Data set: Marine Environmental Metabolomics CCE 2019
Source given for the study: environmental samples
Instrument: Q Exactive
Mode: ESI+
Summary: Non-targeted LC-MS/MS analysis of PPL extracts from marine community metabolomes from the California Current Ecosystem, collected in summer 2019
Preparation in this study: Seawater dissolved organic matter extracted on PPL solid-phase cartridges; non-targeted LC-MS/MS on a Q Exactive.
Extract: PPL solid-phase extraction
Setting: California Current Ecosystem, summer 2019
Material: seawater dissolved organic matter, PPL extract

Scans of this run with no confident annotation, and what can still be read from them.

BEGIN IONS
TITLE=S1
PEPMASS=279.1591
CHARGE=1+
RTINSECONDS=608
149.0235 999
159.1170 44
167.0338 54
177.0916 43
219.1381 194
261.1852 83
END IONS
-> Ion C16H23O4+, likely [M+H]+ of C16H22O4; structure open. Likely class: Benzene and substituted derivatives. Estimated probability 1.00.
Peak formulas, by exact mass: m/z 149.0235 C8H5O3+ (loss of C8H18O) | m/z 159.1170 C12H15+ (loss of C4H8O4) | m/z 167.0338 C8H7O4+ (loss of C8H16) | m/z 177.0916 C11H13O2+ (loss of C5H10O2) | m/z 219.1381 C14H19O2+ (loss of C2H4O2)
Chance of each structure for C16H22O4 [M+H]+: Dibutyl phthalate, CCCCOC(=O)c1ccccc1C(=O)OCCCC: 29% | Di-tert-butyl phthalate, CC(C)(C)OC(=O)c1ccccc1C(=O)OC(C)(C)C: 10% | Diisobutyl phthalate, CC(C)COC(=O)c1ccccc1C(=O)OCC(C)C: 7% | di-sec-butyl phthalate, CCC(C)OC(=O)c1ccccc1C(=O)OC(C)CC: 5% | MEHP, CCCCC(CC)COC(=O)c1ccccc1C(=O)O: 4% | something else: 45%

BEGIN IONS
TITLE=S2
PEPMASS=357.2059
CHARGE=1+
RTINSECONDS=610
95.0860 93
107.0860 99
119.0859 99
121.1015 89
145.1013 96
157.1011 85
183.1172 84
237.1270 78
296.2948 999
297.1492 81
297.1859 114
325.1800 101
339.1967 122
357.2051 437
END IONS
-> Composition C22H29O4+; not identified further. Much of the strong signal is not assigned to this ion.

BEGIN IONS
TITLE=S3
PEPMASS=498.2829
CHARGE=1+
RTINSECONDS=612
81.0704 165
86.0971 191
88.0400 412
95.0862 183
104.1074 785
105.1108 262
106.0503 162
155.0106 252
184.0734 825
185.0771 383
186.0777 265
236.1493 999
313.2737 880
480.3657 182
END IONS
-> Probably LPS 16:0, C22H44NO9P, as [M+H]+. Estimated probability 0.79.
Peak formulas, by exact mass: m/z 81.0704 C6H9+ | m/z 86.0971 C5H12N+ | m/z 88.0400 C3H6NO2+ | m/z 95.0862 C7H11+ | m/z 104.1074 C5H14NO+ | m/z 106.0503 C3H8NO3+ | m/z 155.0106 C3H8O5P+ | m/z 184.0734 C5H15NO4P+ | m/z 236.1493 C10H22NO5+ | m/z 313.2737 C19H37O3+ (loss of C3H8NO6P)
